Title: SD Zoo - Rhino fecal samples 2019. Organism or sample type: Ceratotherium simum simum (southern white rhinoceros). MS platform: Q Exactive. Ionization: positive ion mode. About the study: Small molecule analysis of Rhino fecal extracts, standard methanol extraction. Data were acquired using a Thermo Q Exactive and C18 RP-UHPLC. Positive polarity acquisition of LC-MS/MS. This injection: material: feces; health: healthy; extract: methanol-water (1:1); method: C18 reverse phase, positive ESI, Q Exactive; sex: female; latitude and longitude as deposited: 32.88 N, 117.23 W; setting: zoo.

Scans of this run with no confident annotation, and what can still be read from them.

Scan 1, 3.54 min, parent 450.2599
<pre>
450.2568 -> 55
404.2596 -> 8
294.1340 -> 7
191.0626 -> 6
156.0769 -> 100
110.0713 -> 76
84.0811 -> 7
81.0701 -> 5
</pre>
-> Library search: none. Candidate ion formulas, none certain: C23H36N3O6+, score 0.67. If right, neutral C23H35N3O6, [M+H]+. Assuming C23H36N3O6+: peaks explained: 294.1340 C15H20NO5+, 156.0769 C6H10N3O2+, 110.0713 C5H8N3+, 84.0811 C5H10N+, 81.0701 C6H9+.

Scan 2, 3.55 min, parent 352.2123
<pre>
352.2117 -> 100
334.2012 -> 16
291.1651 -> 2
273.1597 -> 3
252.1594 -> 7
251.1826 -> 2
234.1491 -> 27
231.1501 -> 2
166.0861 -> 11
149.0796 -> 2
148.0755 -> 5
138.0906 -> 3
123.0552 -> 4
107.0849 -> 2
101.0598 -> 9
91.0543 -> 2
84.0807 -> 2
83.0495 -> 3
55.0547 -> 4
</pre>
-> [M+H]+ of C19H29NO5; a weak lead is dipivefrin, CNCC(O)c1ccc(OC(=O)C(C)(C)C)c(OC(=O)C(C)(C)C)c1 or something close to it. Confidence 0.53.
Structure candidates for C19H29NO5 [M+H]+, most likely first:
  dipivefrin, CNCC(O)c1ccc(OC(=O)C(C)(C)C)c(OC(=O)C(C)(C)C)c1 0.22
  not listed 0.78
Peaks:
  352.2117: precursor
  334.2012: C19H28NO4+ loss of H2O
  252.1594: C14H22NO3+
  234.1491: C14H20NO2+
  166.0861: C9H12NO2+
  148.0755: C9H10NO+
  138.0906: C8H12NO+
  107.0849: C8H11+
  101.0598: C5H9O2+
  91.0543: C7H7+
  84.0807: C5H10N+
  83.0495: C5H7O+
  55.0547: C4H7+

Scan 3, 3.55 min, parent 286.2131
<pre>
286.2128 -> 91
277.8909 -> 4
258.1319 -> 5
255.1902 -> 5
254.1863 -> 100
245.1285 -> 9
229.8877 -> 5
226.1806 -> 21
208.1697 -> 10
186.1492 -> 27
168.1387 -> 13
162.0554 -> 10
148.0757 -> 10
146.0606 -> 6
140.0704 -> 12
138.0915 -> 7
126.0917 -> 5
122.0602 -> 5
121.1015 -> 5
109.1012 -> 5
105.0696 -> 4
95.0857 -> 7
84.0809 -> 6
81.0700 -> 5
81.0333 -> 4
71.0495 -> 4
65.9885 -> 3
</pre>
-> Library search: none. Candidate ion formulas, none certain: C14H28N3O3+, score 0.10. Neutral losses: CH4O to 254.1863. Low-mass fragments fit 168.1387 C10H18NO+, 140.0704 C7H10NO2+, 138.0915 C8H12NO+, 122.0602 C7H8NO+, 109.1012 C8H13+, 95.0857 C7H11+, 84.0809 C5H10N+.

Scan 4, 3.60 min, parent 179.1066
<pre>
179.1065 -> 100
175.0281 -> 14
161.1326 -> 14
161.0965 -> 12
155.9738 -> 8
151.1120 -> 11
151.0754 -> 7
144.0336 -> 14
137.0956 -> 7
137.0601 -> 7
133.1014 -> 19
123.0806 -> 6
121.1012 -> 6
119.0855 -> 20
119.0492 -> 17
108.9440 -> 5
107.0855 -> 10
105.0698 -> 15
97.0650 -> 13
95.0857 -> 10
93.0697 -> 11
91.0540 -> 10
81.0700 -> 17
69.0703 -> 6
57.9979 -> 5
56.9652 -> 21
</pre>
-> Composition C11H15O2+; not identified further. Confidence 0.99.
Peaks:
  179.1065: precursor
  161.0965: C11H13O+ loss of H2O
  151.1120: C10H15O+ loss of CO
  151.0754: C9H11O2+ loss of C2H4
  137.0956: C9H13O+ loss of C2H2O
  137.0601: C8H9O2+ loss of C3H6
  133.1014: C10H13+ loss of CH2O2
  123.0806: C8H11O+ loss of C3H4O
  121.1012: C9H13+ loss of C2H2O2
  119.0855: C9H11+ loss of C2H4O2
  119.0492: C8H7O+ loss of C3H8O
  107.0855: C8H11+ loss of C3H4O2
  105.0698: C8H9+ loss of C3H6O2
  97.0650: C6H9O+ loss of C5H6O
  95.0857: C7H11+ loss of C4H4O2
  93.0697: C7H9+ loss of C4H6O2
  91.0540: C7H7+ loss of C4H8O2
  81.0700: C6H9+ loss of C5H6O2
  69.0703: C5H9+

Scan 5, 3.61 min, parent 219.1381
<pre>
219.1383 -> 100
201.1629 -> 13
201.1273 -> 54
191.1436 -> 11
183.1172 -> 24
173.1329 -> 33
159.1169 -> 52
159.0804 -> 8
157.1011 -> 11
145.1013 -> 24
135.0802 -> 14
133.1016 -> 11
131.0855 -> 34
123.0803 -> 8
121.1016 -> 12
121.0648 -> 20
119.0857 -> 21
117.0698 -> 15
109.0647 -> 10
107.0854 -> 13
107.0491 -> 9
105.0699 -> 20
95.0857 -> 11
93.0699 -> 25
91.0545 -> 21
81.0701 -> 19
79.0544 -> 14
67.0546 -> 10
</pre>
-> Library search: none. No confident formula. Neutral losses: H2O to 201.1273, 2 H2O to 183.1172, CH2O2 to 173.1329, C2H4O2 to 159.1169. Low-mass fragments fit 173.1329 C13H17+, 159.1169 C12H15+, 157.1011 C12H13+, 145.1013 C11H13+, 135.0802 C9H11O+, 133.1016 C10H13+, 131.0855 C10H11+, 123.0803 C8H11O+, 121.1016 C9H13+, 121.0648 C8H9O+, 119.0857 C9H11+, 117.0698 C9H9+, 109.0647 C7H9O+, 107.0854 C8H11+, 107.0491 C7H7O+, 105.0699 C8H9+, 95.0857 C7H11+, 93.0699 C7H9+, 91.0545 C7H7+, 81.0701 C6H9+, 79.0544 C6H7+, 67.0546 C5H7+. Often a marker: 91.0545 (benzyl or tropylium); isomers are possible.

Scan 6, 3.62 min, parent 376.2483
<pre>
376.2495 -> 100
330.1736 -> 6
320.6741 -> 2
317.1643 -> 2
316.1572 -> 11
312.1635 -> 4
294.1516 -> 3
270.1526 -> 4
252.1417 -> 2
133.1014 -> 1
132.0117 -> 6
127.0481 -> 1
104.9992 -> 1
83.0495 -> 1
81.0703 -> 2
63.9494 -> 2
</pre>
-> Ion formula probably C22H34NO4+. This ion alone may not settle the call.

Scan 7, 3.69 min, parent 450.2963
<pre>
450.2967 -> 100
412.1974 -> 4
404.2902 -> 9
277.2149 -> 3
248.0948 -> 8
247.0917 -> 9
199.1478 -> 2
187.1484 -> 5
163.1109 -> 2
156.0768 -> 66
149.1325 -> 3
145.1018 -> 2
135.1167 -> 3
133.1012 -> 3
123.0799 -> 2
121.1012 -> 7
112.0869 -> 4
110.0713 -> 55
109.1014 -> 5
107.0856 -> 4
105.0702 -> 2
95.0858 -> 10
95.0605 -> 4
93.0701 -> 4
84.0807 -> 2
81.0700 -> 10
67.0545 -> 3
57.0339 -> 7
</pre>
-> C24H40N3O5+; most likely C24H39N3O5 as [M+H]+. No structure assigned. A better scan would help confirm this. Confidence 0.73.
Peaks:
  450.2967: precursor
  404.2902: C23H38N3O3+ loss of CH2O2
  187.1484: C14H19+
  156.0768: C6H10N3O2+
  149.1325: C11H17+
  135.1167: C10H15+
  133.1012: C10H13+
  121.1012: C9H13+
  112.0869: C5H10N3+
  110.0713: C5H8N3+
  109.1014: C8H13+
  107.0856: C8H11+
  95.0858: C7H11+
  95.0605: C5H7N2+
  93.0701: C7H9+
  81.0700: C6H9+
  67.0545: C5H7+
  57.0339: C3H5O+

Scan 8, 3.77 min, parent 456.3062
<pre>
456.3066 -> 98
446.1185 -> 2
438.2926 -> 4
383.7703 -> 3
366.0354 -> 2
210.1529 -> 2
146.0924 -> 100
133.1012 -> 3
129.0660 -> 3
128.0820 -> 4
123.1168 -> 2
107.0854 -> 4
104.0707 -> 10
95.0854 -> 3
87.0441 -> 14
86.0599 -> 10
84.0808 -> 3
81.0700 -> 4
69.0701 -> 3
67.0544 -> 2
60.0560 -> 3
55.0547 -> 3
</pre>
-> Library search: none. Candidate ion formulas, none certain: C23H42N3O6+, score 0.88. If right, neutral C23H41N3O6, [M+H]+. Assuming C23H42N3O6+: peaks explained: 146.0924 C5H12N3O2+, 128.0820 C5H10N3O+, 107.0854 C8H11+, 104.0707 C4H10NO2+, 87.0441 C4H7O2+, 86.0599 C4H8NO+, 81.0700 C6H9+.
